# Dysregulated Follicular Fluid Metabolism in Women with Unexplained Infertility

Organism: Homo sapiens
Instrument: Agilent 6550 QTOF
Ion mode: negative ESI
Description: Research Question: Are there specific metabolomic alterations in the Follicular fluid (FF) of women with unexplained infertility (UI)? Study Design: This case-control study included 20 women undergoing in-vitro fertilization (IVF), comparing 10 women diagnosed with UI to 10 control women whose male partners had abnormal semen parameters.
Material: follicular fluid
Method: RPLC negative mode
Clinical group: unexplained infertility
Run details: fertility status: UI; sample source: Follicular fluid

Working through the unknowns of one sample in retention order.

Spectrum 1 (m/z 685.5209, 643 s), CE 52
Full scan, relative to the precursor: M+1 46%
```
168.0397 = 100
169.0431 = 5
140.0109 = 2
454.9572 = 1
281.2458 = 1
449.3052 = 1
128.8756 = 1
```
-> Tentative composition C38H74N2O6P-. This scan alone may not settle the call.

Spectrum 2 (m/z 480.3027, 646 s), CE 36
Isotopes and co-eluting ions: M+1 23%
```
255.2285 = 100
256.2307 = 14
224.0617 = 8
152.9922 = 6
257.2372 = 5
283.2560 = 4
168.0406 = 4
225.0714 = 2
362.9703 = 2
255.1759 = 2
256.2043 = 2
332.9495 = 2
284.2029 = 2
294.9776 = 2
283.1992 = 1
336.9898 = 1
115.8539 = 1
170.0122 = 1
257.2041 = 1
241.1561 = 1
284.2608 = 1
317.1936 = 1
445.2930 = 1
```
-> Tentative composition C23H47NO7P-. Some main peaks are unassigned, so the spectrum may be mixed.

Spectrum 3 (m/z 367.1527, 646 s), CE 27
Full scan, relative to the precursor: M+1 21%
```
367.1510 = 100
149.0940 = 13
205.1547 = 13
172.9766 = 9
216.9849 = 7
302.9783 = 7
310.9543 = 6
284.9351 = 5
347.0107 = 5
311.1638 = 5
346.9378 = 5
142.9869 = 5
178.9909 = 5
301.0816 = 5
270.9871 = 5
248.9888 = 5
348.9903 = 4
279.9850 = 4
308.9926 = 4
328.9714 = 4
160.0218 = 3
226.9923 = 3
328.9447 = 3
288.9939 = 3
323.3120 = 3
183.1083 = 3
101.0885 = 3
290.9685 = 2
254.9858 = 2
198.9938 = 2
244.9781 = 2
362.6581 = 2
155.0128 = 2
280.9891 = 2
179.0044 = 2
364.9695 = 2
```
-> Tentative composition C22H23O5-.

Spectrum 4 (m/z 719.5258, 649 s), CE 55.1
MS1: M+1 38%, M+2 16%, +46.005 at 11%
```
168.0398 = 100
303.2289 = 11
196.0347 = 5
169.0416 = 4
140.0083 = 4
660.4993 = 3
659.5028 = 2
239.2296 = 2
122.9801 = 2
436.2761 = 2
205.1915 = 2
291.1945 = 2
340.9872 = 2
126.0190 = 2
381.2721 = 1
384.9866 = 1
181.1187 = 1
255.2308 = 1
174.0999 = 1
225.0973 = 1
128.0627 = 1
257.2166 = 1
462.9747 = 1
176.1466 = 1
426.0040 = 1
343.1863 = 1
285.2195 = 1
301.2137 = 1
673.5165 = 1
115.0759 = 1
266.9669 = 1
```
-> Tentative composition C38H76N2O8P-. Another ion of the same compound would help confirm this.

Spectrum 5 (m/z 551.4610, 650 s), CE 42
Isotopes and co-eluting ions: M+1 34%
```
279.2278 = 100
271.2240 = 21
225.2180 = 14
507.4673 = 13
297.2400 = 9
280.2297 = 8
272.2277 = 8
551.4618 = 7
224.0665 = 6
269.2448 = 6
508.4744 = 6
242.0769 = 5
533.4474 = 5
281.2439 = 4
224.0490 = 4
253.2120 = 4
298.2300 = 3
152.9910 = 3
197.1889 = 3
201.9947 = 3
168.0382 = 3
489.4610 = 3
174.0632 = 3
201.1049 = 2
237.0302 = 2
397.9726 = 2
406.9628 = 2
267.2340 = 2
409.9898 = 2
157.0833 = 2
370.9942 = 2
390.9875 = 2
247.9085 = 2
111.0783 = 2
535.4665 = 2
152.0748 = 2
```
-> Not annotated.

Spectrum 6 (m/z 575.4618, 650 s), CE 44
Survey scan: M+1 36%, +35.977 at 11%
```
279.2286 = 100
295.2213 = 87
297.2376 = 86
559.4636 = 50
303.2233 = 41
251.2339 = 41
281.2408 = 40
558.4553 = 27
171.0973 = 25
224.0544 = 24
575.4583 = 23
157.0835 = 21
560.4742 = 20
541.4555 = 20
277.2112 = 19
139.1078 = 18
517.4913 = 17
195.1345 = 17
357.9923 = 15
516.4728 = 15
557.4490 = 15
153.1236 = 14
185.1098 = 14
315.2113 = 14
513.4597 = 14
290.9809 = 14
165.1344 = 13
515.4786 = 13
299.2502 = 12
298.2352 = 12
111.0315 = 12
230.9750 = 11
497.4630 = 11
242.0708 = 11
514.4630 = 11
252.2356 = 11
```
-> Tentative composition C36H63O5-. This scan alone may not settle the call. Some main peaks are unassigned, so the spectrum may be mixed.

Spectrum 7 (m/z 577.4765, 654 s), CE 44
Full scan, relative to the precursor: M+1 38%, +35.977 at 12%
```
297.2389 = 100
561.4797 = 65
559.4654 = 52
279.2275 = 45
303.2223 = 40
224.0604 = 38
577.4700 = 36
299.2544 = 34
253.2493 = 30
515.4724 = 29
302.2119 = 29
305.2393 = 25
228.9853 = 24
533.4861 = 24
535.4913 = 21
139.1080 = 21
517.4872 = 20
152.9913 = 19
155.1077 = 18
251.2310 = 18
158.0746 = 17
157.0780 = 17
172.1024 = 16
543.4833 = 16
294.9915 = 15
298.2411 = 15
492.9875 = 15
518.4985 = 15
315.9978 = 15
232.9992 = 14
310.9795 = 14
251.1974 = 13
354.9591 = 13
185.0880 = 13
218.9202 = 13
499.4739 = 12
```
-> Neutral losses: H2O to 559.4654, CO2 to 533.4861.

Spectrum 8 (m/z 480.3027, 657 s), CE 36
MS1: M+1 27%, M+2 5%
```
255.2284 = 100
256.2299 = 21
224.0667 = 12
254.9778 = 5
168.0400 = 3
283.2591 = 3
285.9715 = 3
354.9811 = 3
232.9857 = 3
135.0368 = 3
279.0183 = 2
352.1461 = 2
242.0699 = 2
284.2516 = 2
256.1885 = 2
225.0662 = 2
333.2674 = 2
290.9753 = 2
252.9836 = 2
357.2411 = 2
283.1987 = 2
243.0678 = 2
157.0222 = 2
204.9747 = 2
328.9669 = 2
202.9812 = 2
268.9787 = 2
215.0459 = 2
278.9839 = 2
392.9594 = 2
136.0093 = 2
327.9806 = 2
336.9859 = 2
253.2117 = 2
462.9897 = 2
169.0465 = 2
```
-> Tentative composition C23H47NO7P-. Some main peaks are unassigned, so the spectrum may be mixed.

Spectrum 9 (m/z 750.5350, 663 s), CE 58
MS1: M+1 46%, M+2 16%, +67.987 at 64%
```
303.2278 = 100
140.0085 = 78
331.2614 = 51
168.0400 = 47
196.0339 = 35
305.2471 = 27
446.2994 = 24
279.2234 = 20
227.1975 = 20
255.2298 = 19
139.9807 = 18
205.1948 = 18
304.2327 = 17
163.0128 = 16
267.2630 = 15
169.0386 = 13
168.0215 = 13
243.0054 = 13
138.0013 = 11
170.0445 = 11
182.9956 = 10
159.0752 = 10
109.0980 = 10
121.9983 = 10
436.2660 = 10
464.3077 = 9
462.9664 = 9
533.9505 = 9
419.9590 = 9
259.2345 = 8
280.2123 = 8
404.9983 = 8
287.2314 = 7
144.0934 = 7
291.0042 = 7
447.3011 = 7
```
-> Tentative composition C43H77NO7P-. This scan alone may not settle the call.

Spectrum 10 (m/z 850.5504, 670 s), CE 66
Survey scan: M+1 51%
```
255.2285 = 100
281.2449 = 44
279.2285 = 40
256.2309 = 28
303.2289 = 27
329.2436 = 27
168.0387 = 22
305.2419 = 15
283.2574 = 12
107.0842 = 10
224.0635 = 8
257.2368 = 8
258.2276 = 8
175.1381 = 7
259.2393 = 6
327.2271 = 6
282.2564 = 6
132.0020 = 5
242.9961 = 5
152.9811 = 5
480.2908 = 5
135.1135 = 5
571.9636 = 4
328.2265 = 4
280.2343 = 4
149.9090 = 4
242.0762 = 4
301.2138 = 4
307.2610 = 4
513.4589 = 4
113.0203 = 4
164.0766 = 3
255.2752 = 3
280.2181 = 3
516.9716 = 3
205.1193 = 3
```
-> Tentative composition C47H81NO10P-. Some main peaks are unassigned, so the spectrum may be mixed.

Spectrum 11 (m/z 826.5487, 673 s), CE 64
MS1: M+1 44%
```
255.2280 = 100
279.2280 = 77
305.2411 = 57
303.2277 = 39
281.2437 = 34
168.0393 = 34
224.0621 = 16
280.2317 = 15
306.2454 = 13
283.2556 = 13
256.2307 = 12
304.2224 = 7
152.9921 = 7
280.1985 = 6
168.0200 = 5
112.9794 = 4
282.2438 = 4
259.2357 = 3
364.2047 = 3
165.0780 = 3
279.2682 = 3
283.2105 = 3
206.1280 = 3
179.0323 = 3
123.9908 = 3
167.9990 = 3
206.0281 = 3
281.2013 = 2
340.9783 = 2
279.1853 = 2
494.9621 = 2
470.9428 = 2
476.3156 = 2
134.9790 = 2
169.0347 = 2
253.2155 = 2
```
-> Composition C45H81NO10P-; not identified further. Some main peaks are unassigned, so the spectrum may be mixed.

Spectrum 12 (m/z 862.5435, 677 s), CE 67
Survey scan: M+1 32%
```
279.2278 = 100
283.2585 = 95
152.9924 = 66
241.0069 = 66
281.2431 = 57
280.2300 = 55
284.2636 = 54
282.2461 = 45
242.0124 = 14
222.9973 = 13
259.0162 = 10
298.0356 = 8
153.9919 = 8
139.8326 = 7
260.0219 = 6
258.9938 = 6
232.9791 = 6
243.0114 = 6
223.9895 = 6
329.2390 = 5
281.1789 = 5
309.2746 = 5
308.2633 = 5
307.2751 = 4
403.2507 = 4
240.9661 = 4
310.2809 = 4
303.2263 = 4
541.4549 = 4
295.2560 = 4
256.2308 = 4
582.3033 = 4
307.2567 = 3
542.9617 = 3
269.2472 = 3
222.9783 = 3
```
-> Tentative composition C45H82O13P-. What was isolated is the M+1 isotope of that ion.

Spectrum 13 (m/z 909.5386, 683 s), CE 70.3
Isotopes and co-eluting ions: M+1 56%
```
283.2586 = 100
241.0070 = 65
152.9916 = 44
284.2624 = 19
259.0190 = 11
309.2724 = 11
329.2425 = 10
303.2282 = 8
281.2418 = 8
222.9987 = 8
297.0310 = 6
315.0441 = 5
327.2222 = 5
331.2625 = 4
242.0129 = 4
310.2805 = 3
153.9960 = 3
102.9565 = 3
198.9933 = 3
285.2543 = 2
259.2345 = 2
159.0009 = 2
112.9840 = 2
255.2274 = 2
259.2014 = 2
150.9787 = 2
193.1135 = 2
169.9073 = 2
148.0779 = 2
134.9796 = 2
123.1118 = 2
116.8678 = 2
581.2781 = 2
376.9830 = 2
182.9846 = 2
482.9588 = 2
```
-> Composition C49H82O13P-; not identified further.

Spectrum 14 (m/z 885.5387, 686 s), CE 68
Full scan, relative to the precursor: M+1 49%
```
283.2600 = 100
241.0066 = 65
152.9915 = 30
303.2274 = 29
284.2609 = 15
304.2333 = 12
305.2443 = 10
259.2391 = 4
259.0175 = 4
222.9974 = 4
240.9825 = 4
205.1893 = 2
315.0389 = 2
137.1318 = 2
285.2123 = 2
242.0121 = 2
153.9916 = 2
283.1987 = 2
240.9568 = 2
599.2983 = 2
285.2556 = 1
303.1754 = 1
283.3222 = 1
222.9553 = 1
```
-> Composition C47H82O13P-; not identified further. Some main peaks are unassigned, so the spectrum may be mixed.

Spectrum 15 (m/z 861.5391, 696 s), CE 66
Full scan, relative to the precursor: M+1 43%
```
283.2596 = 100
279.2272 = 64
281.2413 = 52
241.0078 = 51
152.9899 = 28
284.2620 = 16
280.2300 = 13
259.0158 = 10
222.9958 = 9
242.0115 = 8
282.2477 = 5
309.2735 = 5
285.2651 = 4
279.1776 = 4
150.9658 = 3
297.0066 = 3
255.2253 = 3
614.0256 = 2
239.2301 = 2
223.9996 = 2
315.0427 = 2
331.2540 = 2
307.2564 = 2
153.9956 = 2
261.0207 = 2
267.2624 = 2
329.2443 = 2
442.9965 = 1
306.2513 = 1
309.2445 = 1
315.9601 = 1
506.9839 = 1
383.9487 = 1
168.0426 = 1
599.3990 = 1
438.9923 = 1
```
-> Composition C45H82O13P-; not identified further. This scan alone may not settle the call.

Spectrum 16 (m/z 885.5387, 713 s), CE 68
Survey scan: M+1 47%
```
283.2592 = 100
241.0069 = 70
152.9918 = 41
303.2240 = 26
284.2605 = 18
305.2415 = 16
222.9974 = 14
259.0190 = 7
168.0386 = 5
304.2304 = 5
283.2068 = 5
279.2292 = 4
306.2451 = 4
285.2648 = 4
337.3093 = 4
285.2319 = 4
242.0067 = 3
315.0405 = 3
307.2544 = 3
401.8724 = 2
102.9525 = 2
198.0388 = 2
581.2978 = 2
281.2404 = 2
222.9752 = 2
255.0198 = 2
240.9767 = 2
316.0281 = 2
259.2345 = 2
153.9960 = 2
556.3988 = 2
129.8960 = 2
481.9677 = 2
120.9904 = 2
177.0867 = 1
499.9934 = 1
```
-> Composition C47H82O13P-; not identified further. Some main peaks are unassigned, so the spectrum may be mixed.
